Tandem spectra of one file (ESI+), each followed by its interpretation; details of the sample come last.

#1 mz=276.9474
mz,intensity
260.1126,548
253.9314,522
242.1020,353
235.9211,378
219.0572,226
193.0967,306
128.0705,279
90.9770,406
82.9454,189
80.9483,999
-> Likely inorganic or metal-containing ion. Confidence 0.65. Elutes at 14 s.

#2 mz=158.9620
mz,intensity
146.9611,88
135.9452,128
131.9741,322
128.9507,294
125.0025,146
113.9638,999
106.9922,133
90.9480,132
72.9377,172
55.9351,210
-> Likely inorganic or metal-containing ion. Confidence 0.80. Elutes at 14 s.

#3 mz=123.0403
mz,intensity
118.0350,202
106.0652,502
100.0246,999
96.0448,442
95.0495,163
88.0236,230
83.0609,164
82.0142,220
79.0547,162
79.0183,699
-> Probably not a sample metabolite as such: magnesium adduct ion, MgC4H7N2O+. This scan alone may not settle the call. Confidence 0.90. Elutes at 14 s.

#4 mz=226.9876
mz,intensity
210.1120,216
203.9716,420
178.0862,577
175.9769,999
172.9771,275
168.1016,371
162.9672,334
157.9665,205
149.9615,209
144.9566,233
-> Likely inorganic or metal-containing ion. Confidence 0.80. Elutes at 15 s.

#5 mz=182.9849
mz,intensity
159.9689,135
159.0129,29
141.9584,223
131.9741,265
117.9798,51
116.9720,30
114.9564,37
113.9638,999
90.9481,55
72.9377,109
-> Likely inorganic or metal-containing ion. Confidence 0.80. Elutes at 16 s.

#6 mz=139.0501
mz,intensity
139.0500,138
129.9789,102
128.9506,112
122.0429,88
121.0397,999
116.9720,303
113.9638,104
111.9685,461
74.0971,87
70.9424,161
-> C6H7N2O2+; most likely C6H6N2O2 as [M+H]+. No structure assigned. Elutes at 17 s.

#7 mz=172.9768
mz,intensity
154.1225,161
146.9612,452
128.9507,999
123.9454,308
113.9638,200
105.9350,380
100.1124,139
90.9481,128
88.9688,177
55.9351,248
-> Likely inorganic or metal-containing ion. Confidence 0.80. Elutes at 18 s.

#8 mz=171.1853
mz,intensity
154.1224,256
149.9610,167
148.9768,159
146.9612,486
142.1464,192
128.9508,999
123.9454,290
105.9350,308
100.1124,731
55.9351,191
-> Likely inorganic or metal-containing ion. Confidence 0.80. Elutes at 18 s.

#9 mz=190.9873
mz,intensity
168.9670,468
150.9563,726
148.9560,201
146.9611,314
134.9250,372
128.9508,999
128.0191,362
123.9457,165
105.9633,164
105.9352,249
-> Likely inorganic or metal-containing ion. Confidence 0.80. Elutes at 18 s.

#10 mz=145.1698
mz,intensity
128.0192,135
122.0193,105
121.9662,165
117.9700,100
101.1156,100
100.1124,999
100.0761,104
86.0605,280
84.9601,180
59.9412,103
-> C8H21N2+; most likely C8H20N2 as [M+H]+. No structure assigned. Much of the strong signal is not assigned to this ion. Elutes at 19 s.

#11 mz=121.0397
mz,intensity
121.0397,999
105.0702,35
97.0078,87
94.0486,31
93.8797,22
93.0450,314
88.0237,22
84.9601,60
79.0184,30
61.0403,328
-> Ion formula C6H5N2O+; adduct and structure open. Elutes at 19 s.

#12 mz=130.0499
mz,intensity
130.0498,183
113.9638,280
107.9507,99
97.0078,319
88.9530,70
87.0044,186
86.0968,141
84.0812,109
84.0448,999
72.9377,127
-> C5H8NO3+; most likely C5H7NO3 as [M+H]+. No structure assigned. Elutes at 19 s.

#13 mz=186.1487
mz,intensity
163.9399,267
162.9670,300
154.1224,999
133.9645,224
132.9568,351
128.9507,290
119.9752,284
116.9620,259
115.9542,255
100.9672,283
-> C10H20NO2+; most likely C10H19NO2 as [M+H]+. No structure assigned. Much of the strong signal is not assigned to this ion. Elutes at 19 s.

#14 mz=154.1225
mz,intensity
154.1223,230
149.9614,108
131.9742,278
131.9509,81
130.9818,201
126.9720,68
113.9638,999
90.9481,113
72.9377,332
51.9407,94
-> Ion formula C9H16NO+; adduct and structure open. Possibly formed in the source. Much of the strong signal is not assigned to this ion. Elutes at 20 s.

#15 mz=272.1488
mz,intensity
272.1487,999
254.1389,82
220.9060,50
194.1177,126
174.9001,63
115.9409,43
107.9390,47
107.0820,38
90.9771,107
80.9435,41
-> Ion formula probably C13H22NO5+. Elutes at 20 s.

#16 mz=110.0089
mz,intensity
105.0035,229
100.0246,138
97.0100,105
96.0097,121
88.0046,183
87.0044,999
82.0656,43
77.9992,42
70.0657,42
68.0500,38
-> Probably not a sample metabolite as such: magnesium adduct ion, MgC3H4NO2+. Confidence 0.94. Elutes at 20 s.

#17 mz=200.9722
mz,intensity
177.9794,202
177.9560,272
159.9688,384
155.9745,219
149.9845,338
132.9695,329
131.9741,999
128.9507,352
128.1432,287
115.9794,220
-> Probably not a sample metabolite as such: iron adduct ion, FeC5H7NO4+. Confidence 0.97. Elutes at 22 s.

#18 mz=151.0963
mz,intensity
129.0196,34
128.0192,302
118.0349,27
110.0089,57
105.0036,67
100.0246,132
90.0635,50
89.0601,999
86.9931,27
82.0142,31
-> Likely Triethylene glycol, OCCOCCOCCO (C6H14O4, [M+H]+). Likely class: Organooxygen compounds. Confidence 0.79. Elutes at 22 s.
Assigned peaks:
89.0601: C4H9O2+ (loss of C2H6O2)
Structure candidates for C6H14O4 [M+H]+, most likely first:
Triethylene glycol, OCCOCCOCCO, p=79%
none of these, p=21%

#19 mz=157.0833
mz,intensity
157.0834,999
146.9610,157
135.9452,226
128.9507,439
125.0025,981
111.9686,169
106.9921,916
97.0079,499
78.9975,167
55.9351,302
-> Ion formula C6H14NaO3+; adduct and structure open. Another ion of the same compound would help confirm this. Much of the strong signal is not assigned to this ion. Elutes at 22 s.

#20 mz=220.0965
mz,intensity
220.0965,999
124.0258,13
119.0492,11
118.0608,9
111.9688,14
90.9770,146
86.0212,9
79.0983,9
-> Ion formula probably C12H14NO3+. Elutes at 23 s.

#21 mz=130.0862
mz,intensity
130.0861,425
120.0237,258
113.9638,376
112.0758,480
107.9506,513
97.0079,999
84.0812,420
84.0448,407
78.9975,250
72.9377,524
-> Ion formula probably C6H12NO2+. Much of the strong signal is not assigned to this ion. Elutes at 24 s.

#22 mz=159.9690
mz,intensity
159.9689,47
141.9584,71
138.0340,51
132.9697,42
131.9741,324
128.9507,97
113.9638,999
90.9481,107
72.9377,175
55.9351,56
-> Likely inorganic or metal-containing ion. Confidence 0.80. Elutes at 24 s.

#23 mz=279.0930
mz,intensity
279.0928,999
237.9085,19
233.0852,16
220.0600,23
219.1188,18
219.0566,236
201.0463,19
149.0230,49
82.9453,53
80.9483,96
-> Ion formula probably C18H16OP+. This scan alone may not settle the call. Elutes at 26 s.

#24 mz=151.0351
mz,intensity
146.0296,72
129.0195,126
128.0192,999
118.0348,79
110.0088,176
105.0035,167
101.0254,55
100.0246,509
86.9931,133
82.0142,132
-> Probably not a sample metabolite as such: magnesium adduct ion, MgC5H7N2O2+. Confidence 0.79. Elutes at 27 s.

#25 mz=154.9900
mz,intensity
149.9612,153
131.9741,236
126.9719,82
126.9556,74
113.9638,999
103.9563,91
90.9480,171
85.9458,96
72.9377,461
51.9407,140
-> Likely inorganic or metal-containing ion. Confidence 0.80. Elutes at 28 s.

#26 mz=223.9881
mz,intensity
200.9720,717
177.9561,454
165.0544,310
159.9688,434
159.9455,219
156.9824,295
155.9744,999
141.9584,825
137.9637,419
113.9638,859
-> Likely inorganic or metal-containing ion. Confidence 0.80. Elutes at 28 s.

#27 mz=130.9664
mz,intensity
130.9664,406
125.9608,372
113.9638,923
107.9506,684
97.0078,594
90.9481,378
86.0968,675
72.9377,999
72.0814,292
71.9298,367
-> Probably not a sample metabolite as such: iron adduct ion, FeC2H5NO2+. Confidence 0.97. Elutes at 29 s.

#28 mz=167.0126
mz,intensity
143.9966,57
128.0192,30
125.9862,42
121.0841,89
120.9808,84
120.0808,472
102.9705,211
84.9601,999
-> Probably not a sample metabolite as such: calcium adduct ion, CaC5H7N2O2+. Confidence 0.86. Elutes at 30 s.

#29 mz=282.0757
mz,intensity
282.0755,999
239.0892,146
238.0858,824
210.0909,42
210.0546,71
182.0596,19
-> C16H12NO4+; most likely C16H11NO4 as [M+H]+. No structure assigned. Confidence 0.82. Elutes at 30 s.
Assigned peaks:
282.0755: C16H12NO4+ precursor
238.0858: C15H12NO2+ (loss of CO2)
210.0909: C14H12NO+ (loss of C2O3)
210.0546: C13H8NO2+ (loss of C3H4O2)

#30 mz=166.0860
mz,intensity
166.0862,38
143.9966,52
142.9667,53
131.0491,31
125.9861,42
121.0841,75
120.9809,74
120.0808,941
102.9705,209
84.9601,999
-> Ion formula C9H12NO2+; adduct and structure open. This scan alone may not settle the call. Much of the strong signal is not assigned to this ion. Elutes at 30 s.

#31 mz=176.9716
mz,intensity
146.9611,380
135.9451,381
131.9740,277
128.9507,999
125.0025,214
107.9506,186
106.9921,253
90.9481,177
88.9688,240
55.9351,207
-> Likely inorganic or metal-containing ion. Confidence 0.80. Elutes at 31 s.

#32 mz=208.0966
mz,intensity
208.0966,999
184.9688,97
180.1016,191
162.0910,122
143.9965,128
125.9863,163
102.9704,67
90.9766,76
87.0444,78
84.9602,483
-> Ion formula probably C11H14NO3+. This scan alone may not settle the call. Elutes at 32 s.

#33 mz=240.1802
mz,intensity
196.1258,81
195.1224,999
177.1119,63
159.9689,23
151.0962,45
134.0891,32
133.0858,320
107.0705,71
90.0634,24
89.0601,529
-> Likely 3,6,9,12-Tetraoxatetradecan-1-ol, CCOCCOCCOCCOCCO (C10H22O5, [M+NH4]+). Likely class: Organooxygen compounds. Confidence 0.73. Elutes at 33 s.
Assigned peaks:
195.1224: C8H19O5+ (loss of C2H7N)
177.1119: C8H17O4+ (loss of C2H9NO)
151.0962: C6H15O4+ (loss of C4H11NO)
107.0705: C4H11O3+
89.0601: C4H9O2+
Structure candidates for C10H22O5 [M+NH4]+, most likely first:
3,6,9,12-Tetraoxatetradecan-1-ol, CCOCCOCCOCCOCCO, p=73%
none of these, p=27%

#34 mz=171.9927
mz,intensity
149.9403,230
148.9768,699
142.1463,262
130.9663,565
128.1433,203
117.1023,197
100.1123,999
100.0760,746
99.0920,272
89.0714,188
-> Likely inorganic or metal-containing ion. Confidence 0.80. Elutes at 34 s.

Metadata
Acquired on: Q Exactive
Run type: pooled QC
Dataset: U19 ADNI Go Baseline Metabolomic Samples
